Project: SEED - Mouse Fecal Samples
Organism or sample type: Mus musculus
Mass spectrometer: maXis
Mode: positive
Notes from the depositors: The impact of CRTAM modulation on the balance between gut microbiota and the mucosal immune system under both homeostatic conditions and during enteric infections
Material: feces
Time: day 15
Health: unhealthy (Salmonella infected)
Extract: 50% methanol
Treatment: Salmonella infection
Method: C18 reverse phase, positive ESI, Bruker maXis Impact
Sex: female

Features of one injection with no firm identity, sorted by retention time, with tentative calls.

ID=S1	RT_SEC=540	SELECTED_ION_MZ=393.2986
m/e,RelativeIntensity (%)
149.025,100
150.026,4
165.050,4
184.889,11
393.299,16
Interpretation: Composition C22H42NaO4+; not identified further. A better scan would help confirm this.

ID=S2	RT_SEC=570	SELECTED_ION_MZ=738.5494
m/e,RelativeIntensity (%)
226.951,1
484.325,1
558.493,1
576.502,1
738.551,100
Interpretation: Probably HexCer 34:1;O3, C40H77NO9, as [M+Na]+.
Fragment ions: m/z 484.325 C24H47NNaO7+; m/z 738.551 C40H77NNaO9+ (precursor)

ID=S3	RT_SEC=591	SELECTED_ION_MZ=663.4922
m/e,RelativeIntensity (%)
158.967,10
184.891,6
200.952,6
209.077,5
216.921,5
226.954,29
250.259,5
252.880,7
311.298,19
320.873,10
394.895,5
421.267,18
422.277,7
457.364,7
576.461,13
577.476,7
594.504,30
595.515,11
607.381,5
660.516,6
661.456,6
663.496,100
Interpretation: Composition C36H68N2NaO7+; not identified further. A better scan would help confirm this.

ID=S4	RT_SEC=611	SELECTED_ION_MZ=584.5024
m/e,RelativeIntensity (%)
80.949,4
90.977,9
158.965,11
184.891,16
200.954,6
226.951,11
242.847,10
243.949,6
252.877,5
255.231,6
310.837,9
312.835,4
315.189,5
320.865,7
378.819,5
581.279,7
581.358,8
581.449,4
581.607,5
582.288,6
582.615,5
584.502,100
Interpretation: Reads as inorganic or metal-containing ion.

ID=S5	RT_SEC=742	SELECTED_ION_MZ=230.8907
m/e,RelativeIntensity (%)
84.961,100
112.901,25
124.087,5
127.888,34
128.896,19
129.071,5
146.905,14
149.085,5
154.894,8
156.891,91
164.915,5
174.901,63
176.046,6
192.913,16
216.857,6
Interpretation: Reads as inorganic or metal-containing ion.

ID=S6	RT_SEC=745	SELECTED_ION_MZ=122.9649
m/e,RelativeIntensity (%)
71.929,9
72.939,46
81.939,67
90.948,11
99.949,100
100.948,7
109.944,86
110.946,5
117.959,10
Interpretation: Reads as inorganic or metal-containing ion.
